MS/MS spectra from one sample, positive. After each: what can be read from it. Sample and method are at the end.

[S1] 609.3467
strong (>30%): 85.0286 [C4H5O2+] 97.0285 [C5H5O2+] 127.0392 [C6H7O3+] 285.2417 [C17H33O3+] 609.3378
medium (5-30%): 97.1011 [C7H13+] 109.0285 [C6H5O2+] 145.0495 [C6H9O4+] 301.2630 327.2509
ID: Ion formula probably C29H53O13+. (p = 0.60). Retention 4.7 min.

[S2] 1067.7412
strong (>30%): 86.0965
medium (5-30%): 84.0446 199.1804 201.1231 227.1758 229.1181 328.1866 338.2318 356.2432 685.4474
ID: Low-mass fragments fit 86.0965 C5H12N+, 84.0446 C4H6NO+. No confident formula. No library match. Retention 5.7 min.

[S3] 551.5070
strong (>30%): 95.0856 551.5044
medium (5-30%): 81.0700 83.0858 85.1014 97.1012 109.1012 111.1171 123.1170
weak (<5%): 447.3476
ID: Low-mass fragments fit 123.1170 C9H15+, 111.1171 C8H15+, 109.1012 C8H13+, 97.1012 C7H13+, 95.0856 C7H11+, 85.1014 C6H13+, 83.0858 C6H11+, 81.0700 C6H9+. No confident formula. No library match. Retention 6.9 min.

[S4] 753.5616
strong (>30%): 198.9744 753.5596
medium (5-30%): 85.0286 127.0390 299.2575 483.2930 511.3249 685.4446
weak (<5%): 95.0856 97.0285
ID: Low-mass fragments fit 127.0390 C6H7O3+, 97.0285 C5H5O2+, 95.0856 C7H11+, 85.0286 C4H5O2+. No confident formula. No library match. Retention 7.6 min.

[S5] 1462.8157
strong (>30%): 115.0866 [C5H11N2O+] 136.0754 [C8H10NO+] 226.1184 [C10H16N3O3+]
medium (5-30%): 84.0447 [C4H6NO+] 102.0550 [C4H8NO2+] 124.1122 [C8H14N+] 169.1337 [C9H17N2O+] 198.1239 [C9H16N3O2+] 235.1439 [C13H19N2O2+] 247.1084 [C13H15N2O3+]
ID: C72H112N13O19+; most likely C72H111N13O19 as [M+H]+. No structure assigned. (p = 0.79). Retention 5.0 min.
Chance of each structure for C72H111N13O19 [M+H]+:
  CCCCCCCCCCCCCC(O)CC(=O)NC(CCC(=O)O)C(=O)NC(CCCN)C(=O)NC1Cc2ccc(cc2)NC(=O)C(C(C)CC)NC(=O)C(Cc2ccc(O)cc2)NC(=O)C(CCC(N)=O)NC(=O)C2CCCN2C(=O)C(C)NC(=O)C(CCC(=O)O)NC(=O)C(C(C)O)NC1=O (0.44)
  something else (0.56)

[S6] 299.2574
strong (>30%): 299.2575 [precursor]
medium (5-30%): 81.0701 [C6H9+] 83.0857 [C6H11+] 85.1013 [C6H13+] 95.0856 [C7H11+] 97.1012 [C7H13+] 109.1012 [C8H13+] 123.1168 [C9H15+] 243.2318 [C15H31O2+ (C3H4O lost)] 258.2790
ID: A weak lead: MG 15:0, C18H36O4, [M+H-H2O]+. (p = 0.61). Retention 5.5 min.

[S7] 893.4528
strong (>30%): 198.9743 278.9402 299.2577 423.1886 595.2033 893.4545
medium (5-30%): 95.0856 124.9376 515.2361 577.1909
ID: Low-mass fragments fit 95.0856 C7H11+. No confident formula. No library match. Retention 5.3 min.

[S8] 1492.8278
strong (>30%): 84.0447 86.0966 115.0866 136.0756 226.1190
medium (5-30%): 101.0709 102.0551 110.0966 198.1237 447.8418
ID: Low-mass fragments fit 136.0756 C8H10NO+, 115.0866 C5H11N2O+, 110.0966 C7H12N+, 102.0551 C4H8NO2+, 101.0709 C4H9N2O+, 86.0966 C5H12N+, 84.0447 C4H6NO+. No confident formula. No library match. Retention 5.0 min.

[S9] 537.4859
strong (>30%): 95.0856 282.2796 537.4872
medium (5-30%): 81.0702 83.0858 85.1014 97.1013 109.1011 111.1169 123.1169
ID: Low-mass fragments fit 123.1169 C9H15+, 111.1169 C8H15+, 109.1011 C8H13+, 97.1013 C7H13+, 95.0856 C7H11+, 85.1014 C6H13+, 83.0858 C6H11+, 81.0702 C6H9+. No confident formula. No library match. Retention 6.7 min.

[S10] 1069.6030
strong (>30%): 753.5498 1069.6023 [precursor]
medium (5-30%): 176.9924 [C3H7NaO5P+] 195.0030 [C3H9NaO6P+] 246.9990 [C6H9NaO7P+] 321.0339 483.2930 [C24H44NaO8+] 501.0977 511.3249 645.3469
ID: Ion formula probably C50H95NaO20P+. (p = 0.59). Retention 5.4 min.

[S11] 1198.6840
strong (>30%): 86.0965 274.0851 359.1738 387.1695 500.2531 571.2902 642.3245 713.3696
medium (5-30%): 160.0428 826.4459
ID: Low-mass fragments fit 86.0965 C5H12N+. No confident formula. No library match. Retention 4.8 min.

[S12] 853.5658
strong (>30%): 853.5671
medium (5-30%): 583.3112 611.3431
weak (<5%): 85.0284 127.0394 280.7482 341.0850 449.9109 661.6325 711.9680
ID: Low-mass fragments fit 127.0394 C6H7O3+, 85.0284 C4H5O2+. No confident formula. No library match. Retention 7.1 min.

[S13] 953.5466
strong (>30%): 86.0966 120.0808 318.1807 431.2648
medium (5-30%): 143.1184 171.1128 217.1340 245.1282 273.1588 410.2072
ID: Low-mass fragments fit 171.1128 C8H15N2O2+, 143.1184 C7H15N2O+, 120.0808 C8H10N+, 86.0966 C5H12N+. No confident formula. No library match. Retention 4.2 min.

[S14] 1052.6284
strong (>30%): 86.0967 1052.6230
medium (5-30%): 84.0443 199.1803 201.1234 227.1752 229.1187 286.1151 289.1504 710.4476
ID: Low-mass fragments fit 86.0967 C5H12N+, 84.0443 C4H6NO+. No confident formula. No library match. Retention 5.6 min.

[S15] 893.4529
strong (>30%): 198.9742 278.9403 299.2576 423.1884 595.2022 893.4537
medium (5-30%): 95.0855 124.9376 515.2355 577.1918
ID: Low-mass fragments fit 95.0855 C7H11+. No confident formula. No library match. Retention 7.7 min.

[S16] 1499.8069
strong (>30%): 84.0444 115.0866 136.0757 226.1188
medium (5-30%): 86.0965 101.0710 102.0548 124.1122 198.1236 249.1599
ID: Low-mass fragments fit 136.0757 C8H10NO+, 124.1122 C8H14N+, 115.0866 C5H11N2O+, 102.0548 C4H8NO2+, 101.0710 C4H9N2O+, 86.0965 C5H12N+, 84.0444 C4H6NO+. No confident formula. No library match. Retention 5.0 min.

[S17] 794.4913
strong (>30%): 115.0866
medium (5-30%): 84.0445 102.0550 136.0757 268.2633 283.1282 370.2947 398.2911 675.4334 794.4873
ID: Low-mass fragments fit 136.0757 C8H10NO+, 115.0866 C5H11N2O+, 102.0550 C4H8NO2+, 84.0445 C4H6NO+. No confident formula. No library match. Retention 4.8 min.

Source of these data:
Organism or sample type: Bacillus subtilis
MS platform: Q-Exactive
Study design: LC-MS/MS data from Bacillus subtilis cultures used as test data for an MZmine and GNPS tutorial. The design compares a wild type with a surfactin (srf) knockout and a post-interaction sample.
Genotype: wild type
Dataset: SystemWide MS course MZmine-GNPS tutorial Test Data
